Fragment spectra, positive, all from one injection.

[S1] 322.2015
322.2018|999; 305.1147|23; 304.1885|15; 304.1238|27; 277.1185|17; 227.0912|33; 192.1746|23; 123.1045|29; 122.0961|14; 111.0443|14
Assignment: Ion formula C18H28NO4+; adduct and structure open. Confidence 0.91. Observed at 1.9 min.
Peaks: m/z 111.0443 C6H7O2+; m/z 122.0961 C8H12N+; m/z 192.1746 C13H22N+ (C5H6O4 lost); m/z 322.2018 C18H28NO4+ (precursor)

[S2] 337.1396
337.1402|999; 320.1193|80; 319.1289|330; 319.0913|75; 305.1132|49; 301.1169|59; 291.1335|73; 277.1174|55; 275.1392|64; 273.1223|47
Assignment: Ion C16H21N2O6+, likely [M+H]+ of C16H20N2O6; structure open. Confidence 0.76. Observed at 1.9 min.
Peaks: m/z 275.1392 C15H19N2O3+ (CH2O3 lost); m/z 291.1335 C15H19N2O4+ (CH2O2 lost); m/z 305.1132 C15H17N2O5+ (CH4O lost); m/z 319.1289 C16H19N2O5+ (H2O lost); m/z 337.1402 C16H21N2O6+ (precursor)

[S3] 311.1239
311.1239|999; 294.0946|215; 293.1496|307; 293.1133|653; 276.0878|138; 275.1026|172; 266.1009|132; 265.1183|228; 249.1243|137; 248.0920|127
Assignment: Ion C14H19N2O6+, likely [M+H]+ of C14H18N2O6; structure open. Confidence 0.87. Observed at 1.9 min.
Peaks: m/z 248.0920 C13H14NO4+ (CH5NO2 lost); m/z 249.1243 C13H17N2O3+ (CH2O3 lost); m/z 265.1183 C13H17N2O4+ (CH2O2 lost); m/z 275.1026 C14H15N2O4+ (2 H2O lost); m/z 276.0878 C14H14NO5+ (H2O + NH3 lost); m/z 293.1133 C14H17N2O5+ (H2O lost); m/z 311.1239 C14H19N2O6+ (precursor)

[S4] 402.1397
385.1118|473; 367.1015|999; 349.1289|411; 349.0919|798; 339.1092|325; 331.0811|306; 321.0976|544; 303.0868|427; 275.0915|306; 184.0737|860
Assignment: No formula scored well. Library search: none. Observed at 1.9 min.

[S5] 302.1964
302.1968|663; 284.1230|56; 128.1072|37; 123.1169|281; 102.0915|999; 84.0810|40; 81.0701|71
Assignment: Tentatively CC1(C)CC(OC(=O)CCC(=O)O)CC(C)(C)N1CCO (C15H27NO5, [M+H]+). Confidence 0.65. Observed at 2.0 min.
Peaks: m/z 81.0701 C6H9+; m/z 84.0810 C5H10N+; m/z 102.0915 C5H12NO+; m/z 123.1169 C9H15+ (C6H13NO5 lost); m/z 302.1968 C15H28NO5+ (precursor)
Structure candidates for C15H27NO5 [M+H]+, most likely first: CC1(C)CC(OC(=O)CCC(=O)O)CC(C)(C)N1CCO: 0.65; CC1(C)CC(O)CC(C)(C)N1CCOC(=O)CCC(=O)O: 0.05; CCON1C(C)(C)CC(OC(=O)CCC(=O)O)CC1(C)C: 0.04; CC(O)N1C(C)(C)CC(OC(=O)CCC(=O)O)CC1(C)C: 0.03; other: 0.23

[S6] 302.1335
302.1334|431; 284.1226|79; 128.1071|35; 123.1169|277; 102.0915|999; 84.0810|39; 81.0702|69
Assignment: Fragments with one fitting formula: 123.1169 C9H15+, 102.0915 C5H12NO+, 81.0702 C6H9+. No formula scored well. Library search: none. Observed at 1.9 min.

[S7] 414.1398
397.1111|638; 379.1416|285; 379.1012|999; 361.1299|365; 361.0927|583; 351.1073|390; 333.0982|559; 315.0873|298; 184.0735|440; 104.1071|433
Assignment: Fragments with one fitting formula: 104.1071 C5H14NO+. No formula scored well. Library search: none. Observed at 2.0 min.

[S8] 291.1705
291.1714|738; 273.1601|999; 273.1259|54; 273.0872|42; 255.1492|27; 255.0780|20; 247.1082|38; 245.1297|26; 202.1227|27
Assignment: [M+H]+ of C16H22N2O3; a weak lead is Procaterol, CCC(NC(C)C)C(O)c1ccc(O)c2nc(O)ccc12 or something close to it. Confidence 0.62. Observed at 2.0 min.
Peaks: m/z 273.1601 C16H21N2O2+ (H2O lost); m/z 291.1714 C16H23N2O3+ (precursor)
Structure candidates for C16H22N2O3 [M+H]+, most likely first: Procaterol, CCC(NC(C)C)C(O)c1ccc(O)c2nc(O)ccc12: 0.39; CC1CC23NC4CCN2C(=O)CCC32C(CC(=O)C42)C1O (in silico): 0.03; other: 0.58

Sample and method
Source given for the study: Ocean Environmental Samples
Acquired on: Q Exactive
Sample: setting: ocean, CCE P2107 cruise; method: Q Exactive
Project: 220420 CCEP2107JA EnvMetabOrbi
MassIVE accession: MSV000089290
